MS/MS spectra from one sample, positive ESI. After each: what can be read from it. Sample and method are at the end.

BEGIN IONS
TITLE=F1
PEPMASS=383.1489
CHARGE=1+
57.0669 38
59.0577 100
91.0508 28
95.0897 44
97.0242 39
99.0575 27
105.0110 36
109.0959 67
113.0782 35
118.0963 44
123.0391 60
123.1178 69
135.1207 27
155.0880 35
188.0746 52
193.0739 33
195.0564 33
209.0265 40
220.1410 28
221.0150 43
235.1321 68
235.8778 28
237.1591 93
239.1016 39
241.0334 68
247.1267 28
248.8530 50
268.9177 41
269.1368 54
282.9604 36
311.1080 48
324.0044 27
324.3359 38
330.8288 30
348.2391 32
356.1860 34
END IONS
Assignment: Low-mass fragments fit 118.0963 C4H12N3O+. RT 1763 s.

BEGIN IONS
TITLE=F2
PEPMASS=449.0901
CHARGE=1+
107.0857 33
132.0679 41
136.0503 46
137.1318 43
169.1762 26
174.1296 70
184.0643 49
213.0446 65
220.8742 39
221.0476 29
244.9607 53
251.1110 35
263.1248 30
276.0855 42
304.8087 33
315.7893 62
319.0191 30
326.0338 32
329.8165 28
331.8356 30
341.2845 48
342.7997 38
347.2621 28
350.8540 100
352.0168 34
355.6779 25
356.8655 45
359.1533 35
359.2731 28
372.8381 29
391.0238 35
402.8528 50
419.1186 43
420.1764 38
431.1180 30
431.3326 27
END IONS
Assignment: Low-mass fragments fit 137.1318 C10H17+, 107.0857 C8H11+. RT 1768 s.

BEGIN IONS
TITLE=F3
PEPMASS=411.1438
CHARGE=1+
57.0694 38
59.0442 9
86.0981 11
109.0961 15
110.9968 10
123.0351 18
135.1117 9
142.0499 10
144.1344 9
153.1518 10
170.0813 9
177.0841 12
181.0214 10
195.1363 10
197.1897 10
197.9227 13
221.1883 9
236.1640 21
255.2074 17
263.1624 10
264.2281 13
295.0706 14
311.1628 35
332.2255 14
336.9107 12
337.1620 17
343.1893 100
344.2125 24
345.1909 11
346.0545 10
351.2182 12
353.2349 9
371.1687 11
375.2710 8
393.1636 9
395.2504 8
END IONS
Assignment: Low-mass fragments fit 170.0813 C8H12NO3+, 142.0499 C6H8NO3+, 135.1117 C5H15N2O2+, 57.0694 C4H9+. RT 1769 s.

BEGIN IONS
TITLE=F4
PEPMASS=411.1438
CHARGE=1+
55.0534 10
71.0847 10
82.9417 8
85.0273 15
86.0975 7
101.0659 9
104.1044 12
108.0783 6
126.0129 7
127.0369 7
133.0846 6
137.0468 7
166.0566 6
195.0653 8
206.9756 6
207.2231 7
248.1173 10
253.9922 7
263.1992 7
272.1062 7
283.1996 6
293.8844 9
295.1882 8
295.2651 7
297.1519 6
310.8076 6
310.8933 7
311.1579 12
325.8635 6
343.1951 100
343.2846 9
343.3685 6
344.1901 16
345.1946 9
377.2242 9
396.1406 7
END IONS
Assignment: Low-mass fragments fit 85.0273 C4H5O2+, 71.0847 C5H11+, 55.0534 C4H7+. RT 1776 s.

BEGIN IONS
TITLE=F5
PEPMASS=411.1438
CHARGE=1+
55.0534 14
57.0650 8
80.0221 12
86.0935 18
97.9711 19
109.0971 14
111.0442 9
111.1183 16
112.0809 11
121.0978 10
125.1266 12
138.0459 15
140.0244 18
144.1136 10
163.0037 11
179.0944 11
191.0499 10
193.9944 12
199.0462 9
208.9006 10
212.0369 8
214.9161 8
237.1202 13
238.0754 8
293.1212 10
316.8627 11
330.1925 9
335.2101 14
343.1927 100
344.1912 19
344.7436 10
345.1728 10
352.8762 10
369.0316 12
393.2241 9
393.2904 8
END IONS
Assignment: Low-mass fragments fit 111.0442 C6H7O2+, 55.0534 C4H7+. RT 1779 s.

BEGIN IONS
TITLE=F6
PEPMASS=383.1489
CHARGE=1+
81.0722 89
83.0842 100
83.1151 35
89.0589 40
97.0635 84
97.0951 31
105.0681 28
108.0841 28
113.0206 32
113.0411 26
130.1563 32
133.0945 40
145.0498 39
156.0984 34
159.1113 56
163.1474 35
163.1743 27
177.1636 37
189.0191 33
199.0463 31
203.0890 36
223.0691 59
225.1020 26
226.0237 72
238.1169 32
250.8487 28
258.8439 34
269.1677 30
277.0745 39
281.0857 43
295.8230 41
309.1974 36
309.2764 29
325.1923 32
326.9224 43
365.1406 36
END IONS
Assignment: Ion formula probably C22H23O6+. Much of the strong signal is not assigned to this ion. RT 1781 s.

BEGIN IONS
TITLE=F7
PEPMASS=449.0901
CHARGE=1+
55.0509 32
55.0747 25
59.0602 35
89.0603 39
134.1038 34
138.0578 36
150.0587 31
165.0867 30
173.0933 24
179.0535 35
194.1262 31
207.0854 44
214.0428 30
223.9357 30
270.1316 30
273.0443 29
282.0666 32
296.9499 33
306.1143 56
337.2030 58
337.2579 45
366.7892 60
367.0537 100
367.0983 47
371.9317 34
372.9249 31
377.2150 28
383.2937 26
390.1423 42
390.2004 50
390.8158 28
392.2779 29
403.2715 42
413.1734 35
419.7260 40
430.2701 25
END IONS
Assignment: Low-mass fragments fit 89.0603 C4H9O2+, 59.0602 C2H7N2+. RT 1782 s.

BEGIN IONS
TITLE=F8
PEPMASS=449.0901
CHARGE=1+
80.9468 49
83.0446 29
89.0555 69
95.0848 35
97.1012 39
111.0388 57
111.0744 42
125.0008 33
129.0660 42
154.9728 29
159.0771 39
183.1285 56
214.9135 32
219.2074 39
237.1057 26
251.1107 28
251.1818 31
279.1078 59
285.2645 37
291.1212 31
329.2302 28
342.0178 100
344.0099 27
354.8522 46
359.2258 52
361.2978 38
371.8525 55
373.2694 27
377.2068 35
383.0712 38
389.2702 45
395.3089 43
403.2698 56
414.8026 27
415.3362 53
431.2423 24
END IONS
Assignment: Low-mass fragments fit 97.1012 C7H13+, 95.0848 C7H11+. RT 1785 s.

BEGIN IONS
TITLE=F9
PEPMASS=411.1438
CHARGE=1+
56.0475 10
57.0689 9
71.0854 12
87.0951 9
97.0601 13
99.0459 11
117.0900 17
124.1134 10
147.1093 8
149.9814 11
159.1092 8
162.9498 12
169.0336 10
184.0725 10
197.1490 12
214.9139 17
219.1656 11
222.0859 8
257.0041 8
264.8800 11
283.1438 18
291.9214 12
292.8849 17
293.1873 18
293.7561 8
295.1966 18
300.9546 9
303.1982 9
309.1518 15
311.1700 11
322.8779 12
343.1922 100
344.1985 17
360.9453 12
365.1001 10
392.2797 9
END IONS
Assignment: Ion formula probably C23H23O7+. Much of the strong signal is not assigned to this ion. RT 1786 s.

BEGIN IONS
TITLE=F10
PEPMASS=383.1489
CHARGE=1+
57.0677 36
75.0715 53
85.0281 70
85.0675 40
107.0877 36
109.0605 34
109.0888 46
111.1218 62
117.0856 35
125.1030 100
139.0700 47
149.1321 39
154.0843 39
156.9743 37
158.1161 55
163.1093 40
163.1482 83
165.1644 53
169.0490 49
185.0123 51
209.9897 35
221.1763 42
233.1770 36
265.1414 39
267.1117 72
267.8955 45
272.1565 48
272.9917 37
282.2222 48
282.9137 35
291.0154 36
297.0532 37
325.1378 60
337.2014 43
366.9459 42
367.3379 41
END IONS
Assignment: Ion formula probably C22H23O6+. Much of the strong signal is not assigned to this ion. RT 1788 s.

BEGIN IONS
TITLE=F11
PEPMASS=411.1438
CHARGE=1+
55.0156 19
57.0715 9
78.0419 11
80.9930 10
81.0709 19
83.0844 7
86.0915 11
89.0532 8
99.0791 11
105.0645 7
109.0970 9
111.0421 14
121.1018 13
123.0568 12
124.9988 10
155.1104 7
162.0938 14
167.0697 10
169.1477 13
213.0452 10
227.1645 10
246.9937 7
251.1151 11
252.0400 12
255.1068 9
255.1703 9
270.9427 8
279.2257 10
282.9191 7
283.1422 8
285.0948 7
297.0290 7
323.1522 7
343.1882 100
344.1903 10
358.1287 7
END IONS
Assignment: Low-mass fragments fit 121.1018 C9H13+, 83.0844 C6H11+. RT 1790 s.

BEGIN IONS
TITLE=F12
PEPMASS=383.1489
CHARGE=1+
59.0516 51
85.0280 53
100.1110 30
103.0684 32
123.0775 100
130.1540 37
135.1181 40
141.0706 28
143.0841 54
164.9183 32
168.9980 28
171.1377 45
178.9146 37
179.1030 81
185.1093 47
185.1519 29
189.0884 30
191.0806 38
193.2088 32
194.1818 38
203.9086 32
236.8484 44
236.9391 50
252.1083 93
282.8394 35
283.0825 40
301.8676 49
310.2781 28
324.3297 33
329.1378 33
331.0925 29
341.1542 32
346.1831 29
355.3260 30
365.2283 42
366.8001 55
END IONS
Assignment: Low-mass fragments fit 100.1110 C6H14N+, 85.0280 C4H5O2+. RT 1791 s.

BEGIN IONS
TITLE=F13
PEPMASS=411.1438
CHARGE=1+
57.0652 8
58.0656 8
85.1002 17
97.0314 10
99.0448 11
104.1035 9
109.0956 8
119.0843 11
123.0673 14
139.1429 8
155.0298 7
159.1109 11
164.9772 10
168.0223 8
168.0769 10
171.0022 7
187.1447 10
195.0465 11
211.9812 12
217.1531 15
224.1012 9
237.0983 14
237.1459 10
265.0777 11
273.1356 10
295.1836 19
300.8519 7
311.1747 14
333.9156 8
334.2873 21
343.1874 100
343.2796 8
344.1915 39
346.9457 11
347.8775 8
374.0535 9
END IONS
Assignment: Low-mass fragments fit 99.0448 C5H7O2+, 85.1002 C6H13+, 58.0656 C3H8N+. RT 1793 s.

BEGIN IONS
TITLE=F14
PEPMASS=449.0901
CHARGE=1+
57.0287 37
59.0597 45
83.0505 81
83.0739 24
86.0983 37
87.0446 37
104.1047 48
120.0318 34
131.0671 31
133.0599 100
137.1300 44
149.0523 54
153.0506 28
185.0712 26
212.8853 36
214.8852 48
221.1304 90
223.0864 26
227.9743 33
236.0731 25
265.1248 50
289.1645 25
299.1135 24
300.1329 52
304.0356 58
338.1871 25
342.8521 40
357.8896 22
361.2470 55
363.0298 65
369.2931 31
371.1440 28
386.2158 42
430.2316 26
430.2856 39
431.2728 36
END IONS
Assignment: Low-mass fragments fit 87.0446 C4H7O2+, 59.0597 C2H7N2+. RT 1796 s.

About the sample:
Organism or sample type: Homo sapiens
MS platform: 6520 Quadrupole Time-of-Flight LC/MS
Study design: In vitro metabolism of curcumin by human liver microsomes, analysed by LC-MS to detect curcumin metabolites.
Preparation in this study: Curcumin incubated with human liver microsomes in vitro; analysed by LC-QTOF MS on an Agilent 6520.
Material: human liver microsomes
Setting: in vitro incubation
Treatment: curcumin
Project: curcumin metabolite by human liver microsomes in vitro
